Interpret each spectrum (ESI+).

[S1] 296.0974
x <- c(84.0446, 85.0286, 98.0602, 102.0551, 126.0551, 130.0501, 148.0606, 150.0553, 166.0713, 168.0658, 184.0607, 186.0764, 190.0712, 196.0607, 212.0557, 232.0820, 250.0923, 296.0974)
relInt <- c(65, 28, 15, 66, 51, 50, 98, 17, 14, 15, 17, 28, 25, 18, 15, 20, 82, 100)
Losses from the precursor: CH2O2 to 250.0923, CH2O2 + H2O to 232.0820. Likely formula C10H17NO9 ([M+H]+, ion C10H18NO9+). Likely class: Carboxylic acids and derivatives. RT = 183 s.
Candidates for C10H17NO9 [M+H]+, with the chance of each: O=C(O)CCC(NCC(O)C(O)C(O)C(=O)O)C(=O)O (in silico) 0.17; not listed 0.83

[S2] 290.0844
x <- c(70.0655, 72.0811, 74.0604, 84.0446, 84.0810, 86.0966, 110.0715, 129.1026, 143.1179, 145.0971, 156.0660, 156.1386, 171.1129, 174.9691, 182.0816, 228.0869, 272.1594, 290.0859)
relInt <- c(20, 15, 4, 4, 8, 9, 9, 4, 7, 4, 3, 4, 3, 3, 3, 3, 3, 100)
Small ions: 110.0715 C5H8N3+, 86.0966 C5H12N+, 84.0810 C5H10N+, 84.0446 C4H6NO+, 74.0604 C3H8NO+, 72.0811 C4H10N+, 70.0655 C4H8N+. Possible markers: 110.0715 (histidine immonium), 86.0966 (leucine or isoleucine immonium), 84.0810 (lysine or pipecolate immonium). RT = 145 s

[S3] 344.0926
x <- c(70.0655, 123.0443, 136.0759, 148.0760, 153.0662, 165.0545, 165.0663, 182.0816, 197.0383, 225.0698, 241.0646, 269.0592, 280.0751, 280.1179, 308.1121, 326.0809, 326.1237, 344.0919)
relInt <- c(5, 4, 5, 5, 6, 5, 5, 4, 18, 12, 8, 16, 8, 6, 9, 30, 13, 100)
Ion formula probably C13H18N3O6S+. RT = 142 s

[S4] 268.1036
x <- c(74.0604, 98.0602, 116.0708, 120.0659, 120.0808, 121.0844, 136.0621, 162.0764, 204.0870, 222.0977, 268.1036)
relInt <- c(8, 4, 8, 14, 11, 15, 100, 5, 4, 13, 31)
Losses from the precursor: CH2O2 to 222.0977, C5H8O4 to 136.0621. Tentatively Adenosine, Nc1ncnc2c1ncn2C1OC(CO)C(O)C1O (C10H13N5O4, [M+H]+). A better scan would help confirm this. RT = 177 s.
Candidates for C10H13N5O4 [M+H]+, with the chance of each: Adenosine, Nc1ncnc2c1ncn2C1OC(CO)C(O)C1O 0.53; not listed 0.47

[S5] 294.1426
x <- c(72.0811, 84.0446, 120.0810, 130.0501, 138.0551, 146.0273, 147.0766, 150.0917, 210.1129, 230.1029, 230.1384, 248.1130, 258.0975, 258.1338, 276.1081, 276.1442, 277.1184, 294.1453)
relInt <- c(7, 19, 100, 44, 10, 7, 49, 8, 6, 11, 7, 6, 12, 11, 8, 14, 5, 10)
Likely formula C14H19N3O4 ([M+H]+, ion C14H20N3O4+). RT = 170 s

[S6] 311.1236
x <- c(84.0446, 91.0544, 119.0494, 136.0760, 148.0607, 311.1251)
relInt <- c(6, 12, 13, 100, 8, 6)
Likely tyrosylglutamic acid, NC(Cc1ccc(O)cc1)C(=O)NC(CCC(=O)O)C(=O)O or a close isomer (C14H18N2O6, [M+H]+). Likely class: Carboxylic acids and derivatives. RT = 116 s.
Candidates for C14H18N2O6 [M+H]+, with the chance of each: tyrosylglutamic acid, NC(Cc1ccc(O)cc1)C(=O)NC(CCC(=O)O)C(=O)O 0.77; not listed 0.23

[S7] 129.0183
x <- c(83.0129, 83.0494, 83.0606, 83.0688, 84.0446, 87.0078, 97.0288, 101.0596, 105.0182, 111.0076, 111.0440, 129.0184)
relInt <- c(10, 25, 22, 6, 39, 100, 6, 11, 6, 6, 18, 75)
Losses from the precursor: C2H2O to 87.0078. Ion formula probably C5H5O4+. Possibly formed in the source. RT = 185 s

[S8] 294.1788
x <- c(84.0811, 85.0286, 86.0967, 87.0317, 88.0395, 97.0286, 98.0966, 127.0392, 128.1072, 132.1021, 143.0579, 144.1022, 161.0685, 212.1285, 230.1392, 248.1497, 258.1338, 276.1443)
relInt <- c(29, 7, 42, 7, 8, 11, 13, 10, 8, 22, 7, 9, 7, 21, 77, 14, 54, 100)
Small ions: 144.1022 C7H14NO2+, 132.1021 C6H14NO2+, 127.0392 C6H7O3+, 98.0966 C6H12N+, 97.0286 C5H5O2+, 88.0395 C3H6NO2+, 86.0967 C5H12N+, 84.0811 C5H10N+. Possible markers: 86.0967 (leucine or isoleucine immonium), 84.0811 (lysine or pipecolate immonium). Tentative formulas, best first: C13H25N3NaO3+ (score 0.08, explains 100%). RT = 126 s

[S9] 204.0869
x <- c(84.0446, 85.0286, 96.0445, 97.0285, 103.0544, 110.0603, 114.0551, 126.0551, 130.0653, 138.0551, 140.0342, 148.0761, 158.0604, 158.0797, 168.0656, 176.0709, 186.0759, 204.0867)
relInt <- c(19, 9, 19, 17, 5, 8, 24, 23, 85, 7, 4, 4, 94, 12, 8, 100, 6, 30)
Ion formula C8H14NO5+; adduct and structure open. Much of the strong signal is not assigned to this ion. RT = 154 s

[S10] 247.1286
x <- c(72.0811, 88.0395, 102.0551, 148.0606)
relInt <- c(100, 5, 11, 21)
Likely formula C10H18N2O5 ([M+H]+, ion C10H19N2O5+). Likely class: Carboxylic acids and derivatives. RT = 171 s.
Candidates for C10H18N2O5 [M+H]+, with the chance of each: Val-Glu, CC(C)C(N)C(=O)NC(CCC(=O)O)C(=O)O 0.30; not listed 0.70

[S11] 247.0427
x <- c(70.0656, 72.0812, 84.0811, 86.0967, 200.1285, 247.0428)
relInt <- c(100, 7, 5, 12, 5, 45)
Tentative formulas, best first: C5H15N2O5S2+ (score 0.19, explains 68%). RT = 131 s

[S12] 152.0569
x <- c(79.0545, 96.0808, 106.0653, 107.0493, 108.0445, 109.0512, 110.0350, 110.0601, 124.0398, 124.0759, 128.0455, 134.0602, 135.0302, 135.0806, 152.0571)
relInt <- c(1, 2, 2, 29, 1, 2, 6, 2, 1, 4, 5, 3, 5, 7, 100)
Losses from the precursor: NH3 to 135.0302. Ion formula C5H6N5O+; adduct and structure open. RT = 160 s

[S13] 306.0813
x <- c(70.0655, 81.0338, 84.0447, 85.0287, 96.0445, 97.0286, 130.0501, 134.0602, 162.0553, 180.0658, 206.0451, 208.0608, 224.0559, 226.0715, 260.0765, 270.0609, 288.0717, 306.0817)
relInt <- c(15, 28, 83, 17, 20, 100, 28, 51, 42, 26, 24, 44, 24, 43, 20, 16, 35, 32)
Probably not a sample metabolite as such: calcium adduct ion, CaC5H20N3O9+. RT = 154 s

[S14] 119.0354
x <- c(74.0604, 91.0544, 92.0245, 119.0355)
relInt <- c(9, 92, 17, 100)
Losses from the precursor: HCN to 92.0245. Ion formula C5H3N4+; adduct and structure open. Another ion of the same compound would help confirm this. RT = 130 s

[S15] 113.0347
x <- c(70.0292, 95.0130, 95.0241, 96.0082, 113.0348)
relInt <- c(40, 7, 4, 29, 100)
Losses from the precursor: NH3 to 96.0082, H2O to 95.0241, HNCO to 70.0292. Likely Uracil, O=c1cc[nH]c(=O)[nH]1 (C4H4N2O2, [M+H]+). Likely class: Diazines. RT = 121 s.
Candidates for C4H4N2O2 [M+H]+, with the chance of each: Uracil, O=c1cc[nH]c(=O)[nH]1 0.80; not listed 0.20

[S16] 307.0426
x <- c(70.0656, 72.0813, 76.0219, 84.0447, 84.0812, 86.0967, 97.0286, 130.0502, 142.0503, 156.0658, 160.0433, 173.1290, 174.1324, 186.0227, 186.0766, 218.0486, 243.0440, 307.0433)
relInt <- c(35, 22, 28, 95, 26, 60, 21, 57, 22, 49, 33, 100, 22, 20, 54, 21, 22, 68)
Small ions: 156.0658 C7H10NO3+, 142.0503 C6H8NO3+, 130.0502 C5H8NO3+, 86.0967 C5H12N+, 84.0812 C5H10N+, 84.0447 C4H6NO+, 72.0813 C4H10N+, 70.0656 C4H8N+. Possible markers: 86.0967 (leucine or isoleucine immonium), 84.0812 (lysine or pipecolate immonium), 84.0447 (glutamate or glutamine fragment). RT = 115 s

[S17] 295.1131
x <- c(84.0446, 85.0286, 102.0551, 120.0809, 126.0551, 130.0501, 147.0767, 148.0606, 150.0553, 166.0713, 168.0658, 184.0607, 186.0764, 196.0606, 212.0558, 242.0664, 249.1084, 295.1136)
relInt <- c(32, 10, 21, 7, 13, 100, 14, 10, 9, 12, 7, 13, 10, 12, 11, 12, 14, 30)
Losses from the precursor: CH2O2 to 249.1084, C5H7NO3 to 166.0713. Ion formula probably C10H19N2O8+. Likely class: Carboxylic acids and derivatives. RT = 168 s

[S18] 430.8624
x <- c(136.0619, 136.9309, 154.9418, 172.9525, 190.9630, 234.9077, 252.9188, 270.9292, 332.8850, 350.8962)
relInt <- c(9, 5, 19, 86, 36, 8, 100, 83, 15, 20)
Likely inorganic or metal-containing ion. RT = 181 s

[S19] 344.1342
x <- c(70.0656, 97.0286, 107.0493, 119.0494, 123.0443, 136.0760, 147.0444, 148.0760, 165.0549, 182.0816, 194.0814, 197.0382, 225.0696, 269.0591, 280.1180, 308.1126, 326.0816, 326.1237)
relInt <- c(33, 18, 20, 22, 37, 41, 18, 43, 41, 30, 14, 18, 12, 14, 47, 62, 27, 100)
Losses from the precursor: H2O to 326.1237, 2 H2O to 308.1126, CH2O2 + H2O to 280.1180, C6H10O5 to 182.0816. Likely N-Fructosyl tyrosine, O=C(O)C(Cc1ccc(O)cc1)NCC1(O)OC(CO)C(O)C1O or a close isomer (C15H21NO8, [M+H]+). Likely class: Carboxylic acids and derivatives. RT = 133 s.
Candidates for C15H21NO8 [M+H]+, with the chance of each: N-Fructosyl tyrosine, O=C(O)C(Cc1ccc(O)cc1)NCC1(O)OC(CO)C(O)C1O 0.39; N-(1-deoxy-fructopyranos-1-yl)-tyrosine betaine, O=C(O)C(Cc1ccc(O)cc1)NCC1(O)OCC(O)C(O)C1O 0.24; O=C(O)C(Cc1ccc(O)cc1)NCC(=O)C(O)C(O)C(O)CO 0.05; O=CC(NC(Cc1ccc(O)cc1)C(=O)O)C(O)C(O)C(O)CO (in silico) 0.03; not listed 0.29

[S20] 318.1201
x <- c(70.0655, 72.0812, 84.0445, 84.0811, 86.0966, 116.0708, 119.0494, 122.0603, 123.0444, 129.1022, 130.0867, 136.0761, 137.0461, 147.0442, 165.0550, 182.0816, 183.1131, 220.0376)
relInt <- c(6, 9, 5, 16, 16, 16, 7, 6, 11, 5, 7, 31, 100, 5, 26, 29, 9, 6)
Small ions: 137.0461 C5H5N4O+, 136.0761 C8H10NO+, 130.0867 C6H12NO2+, 123.0444 C7H7O2+, 116.0708 C5H10NO2+, 86.0966 C5H12N+, 84.0811 C5H10N+, 72.0812 C4H10N+. Possible markers: 136.0761 (tyrosine immonium), 86.0966 (leucine or isoleucine immonium), 84.0811 (lysine or pipecolate immonium). Tentative formulas, best first: C14H16N5O4+ (score 0.50, explains 95%); C14H24NO3S2+ (score 0.10, explains 87%). RT = 115 s

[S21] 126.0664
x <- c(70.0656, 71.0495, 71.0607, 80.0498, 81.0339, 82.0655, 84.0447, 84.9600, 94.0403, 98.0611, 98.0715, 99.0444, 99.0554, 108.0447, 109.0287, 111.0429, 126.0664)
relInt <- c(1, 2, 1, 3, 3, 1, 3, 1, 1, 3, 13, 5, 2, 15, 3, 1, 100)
Losses from the precursor: HCN to 99.0554, CO to 98.0715. Likely formula C5H7N3O ([M+H]+, ion C5H8N3O+). RT = 114 s

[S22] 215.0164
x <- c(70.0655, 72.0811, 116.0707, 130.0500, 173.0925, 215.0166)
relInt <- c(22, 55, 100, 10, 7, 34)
Unknown. RT = 185 s

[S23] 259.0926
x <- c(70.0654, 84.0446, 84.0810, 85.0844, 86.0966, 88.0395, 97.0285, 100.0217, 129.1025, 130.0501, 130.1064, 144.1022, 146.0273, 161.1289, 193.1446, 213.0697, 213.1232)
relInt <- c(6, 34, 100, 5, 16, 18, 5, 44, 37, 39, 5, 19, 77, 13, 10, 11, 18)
Losses from the precursor: C5H7NO3 to 130.0501. Small ions: 144.1022 C7H14NO2+, 130.0501 C5H8NO3+, 129.1025 C6H13N2O+, 88.0395 C3H6NO2+, 86.0966 C5H12N+, 84.0810 C5H10N+, 84.0446 C4H6NO+, 70.0654 C4H8N+. Possible markers: 86.0966 (leucine or isoleucine immonium), 84.0810 (lysine or pipecolate immonium), 84.0446 (glutamate or glutamine fragment). RT = 151 s

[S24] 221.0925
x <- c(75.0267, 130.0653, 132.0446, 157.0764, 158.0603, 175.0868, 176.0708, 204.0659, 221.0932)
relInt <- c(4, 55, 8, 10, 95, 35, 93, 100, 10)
Losses from the precursor: NH3 to 204.0659, CH3NO to 176.0708, CH2O2 to 175.0868. Tentatively Oxindolylalanine, NC(CC1C(=O)Nc2ccccc21)C(=O)O (C11H12N2O3, [M+H]+). RT = 156 s.
Candidates for C11H12N2O3 [M+H]+, with the chance of each: Oxindolylalanine, NC(CC1C(=O)Nc2ccccc21)C(=O)O 0.60; 2-amino-3-(5-hydroxy-1H-indol-4-yl)propanoic acid, NC(Cc1c(O)ccc2[nH]ccc12)C(=O)O 0.04; 3-(4-oxo-2,3-dihydro-1H-quinazolin-2-yl)propanoic acid, O=C(O)CCC1NC(=O)c2ccccc2N1 0.03; not listed 0.33

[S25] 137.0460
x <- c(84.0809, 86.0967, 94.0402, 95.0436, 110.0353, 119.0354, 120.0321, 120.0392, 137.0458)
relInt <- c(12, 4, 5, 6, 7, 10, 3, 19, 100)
Losses from the precursor: H2O to 119.0354, HCN to 110.0353, HNCO to 94.0402. Likely formula C5H4N4O ([M+H]+, ion C5H5N4O+). RT = 137 s

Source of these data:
Sample origin: Solanum lycopersicum
Instrument: Q Exactive
Extract: methanol-water (1:1)
Method: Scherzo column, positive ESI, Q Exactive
Material: Endocarp
Study: Tomato Endophyte Positive Mode
Keywords: Tomato, Endophyte
